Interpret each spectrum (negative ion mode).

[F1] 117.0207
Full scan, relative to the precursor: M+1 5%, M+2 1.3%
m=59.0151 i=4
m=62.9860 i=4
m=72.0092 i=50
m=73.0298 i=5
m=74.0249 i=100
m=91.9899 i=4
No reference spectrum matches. No formula scored well. Retention time: 25.7 min. CE 53.

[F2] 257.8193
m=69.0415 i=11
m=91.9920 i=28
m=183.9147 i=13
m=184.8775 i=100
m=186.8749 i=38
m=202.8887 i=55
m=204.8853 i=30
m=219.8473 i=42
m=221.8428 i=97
Likely inorganic or metal-containing ion. Retention time: 25.7 min. CE 53.

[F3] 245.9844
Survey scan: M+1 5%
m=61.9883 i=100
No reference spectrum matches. Formula candidates: C4H9NO7PS- (score 0.27, explains 63%). Retention time: 25.7 min. CE 53.

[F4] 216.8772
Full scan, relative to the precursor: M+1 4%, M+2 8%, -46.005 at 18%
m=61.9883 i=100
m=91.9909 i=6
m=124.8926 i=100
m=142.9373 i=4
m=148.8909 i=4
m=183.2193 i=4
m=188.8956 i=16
Likely inorganic or metal-containing ion. Retention time: 25.7 min. CE 53.

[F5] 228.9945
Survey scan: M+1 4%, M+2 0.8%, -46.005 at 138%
m=68.9958 i=100 CF3-
m=69.9992 i=31
m=91.9890 i=9
m=91.9936 i=7
m=94.9415 i=6
m=112.9868 i=20
m=113.9905 i=13
Best ion formula, uncertain: C4H3F6O4-. This scan alone may not settle the call. Retention time: 25.7 min. CE 53.

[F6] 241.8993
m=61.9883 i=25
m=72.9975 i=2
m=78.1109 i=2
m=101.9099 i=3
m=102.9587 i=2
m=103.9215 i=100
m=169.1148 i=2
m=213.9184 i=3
Likely inorganic or metal-containing ion. Retention time: 25.8 min. CE 53.

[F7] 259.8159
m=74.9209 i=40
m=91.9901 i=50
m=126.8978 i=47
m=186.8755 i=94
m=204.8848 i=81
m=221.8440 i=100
Likely inorganic or metal-containing ion. Retention time: 25.8 min. CE 53.

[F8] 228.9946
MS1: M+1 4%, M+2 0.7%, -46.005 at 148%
m=68.9959 i=100 CF3-
m=112.9872 i=29
m=182.9898 i=7 C3HF6O2- (CH2O2 lost)
Best ion formula, uncertain: C4H3F6O4-. Retention time: 25.8 min. CE 53.

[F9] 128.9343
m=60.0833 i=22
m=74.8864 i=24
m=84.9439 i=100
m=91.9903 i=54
Likely inorganic or metal-containing ion. This scan alone may not settle the call. The spectrum may be mixed. Retention time: 25.8 min. CE 53.

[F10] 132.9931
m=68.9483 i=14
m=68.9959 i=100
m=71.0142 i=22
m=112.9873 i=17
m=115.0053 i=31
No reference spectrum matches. No formula scored well. Small ions: 71.0142 C3H3O2-. The spectrum may be mixed. Retention time: 25.9 min. CE 53.

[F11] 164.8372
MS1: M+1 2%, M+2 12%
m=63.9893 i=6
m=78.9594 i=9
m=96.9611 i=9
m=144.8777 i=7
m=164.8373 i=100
Likely inorganic or metal-containing ion. Retention time: 25.9 min. CE 53.

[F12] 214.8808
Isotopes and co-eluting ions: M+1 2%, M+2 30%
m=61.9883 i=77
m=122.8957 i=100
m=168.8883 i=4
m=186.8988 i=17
Likely inorganic or metal-containing ion. Retention time: 26.0 min. CE 53.

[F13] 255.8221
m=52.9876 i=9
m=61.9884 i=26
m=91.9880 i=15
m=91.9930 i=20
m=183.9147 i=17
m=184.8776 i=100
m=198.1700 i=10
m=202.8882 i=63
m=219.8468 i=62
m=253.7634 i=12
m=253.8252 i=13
Likely inorganic or metal-containing ion. Retention time: 26.0 min. CE 53.

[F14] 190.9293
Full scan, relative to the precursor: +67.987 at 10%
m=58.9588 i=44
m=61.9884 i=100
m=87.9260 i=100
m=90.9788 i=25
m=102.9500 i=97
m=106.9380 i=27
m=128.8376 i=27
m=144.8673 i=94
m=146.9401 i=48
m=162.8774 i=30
Likely inorganic or metal-containing ion. Retention time: 26.0 min. CE 53.

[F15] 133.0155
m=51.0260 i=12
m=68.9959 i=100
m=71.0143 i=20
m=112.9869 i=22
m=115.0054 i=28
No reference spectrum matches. No formula scored well. Small ions: 71.0143 C3H3O2-. The spectrum may be mixed. Retention time: 26.0 min. CE 53.

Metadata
Source: Mus musculus
MS platform: Thermo Q Exactive Orbitrap
Preparation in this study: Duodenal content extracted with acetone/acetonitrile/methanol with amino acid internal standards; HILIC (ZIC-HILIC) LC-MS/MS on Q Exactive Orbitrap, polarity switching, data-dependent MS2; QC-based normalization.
Run details: dose: 3 µg per mouse; treatment: intracerebroventricular leptin; material: duodenum intestinal content; time: 4 h after injection; chromatography: HILIC; Merck SeQuant ZIC-HILIC (150 x 2.1 mm, 5 µm)
Project: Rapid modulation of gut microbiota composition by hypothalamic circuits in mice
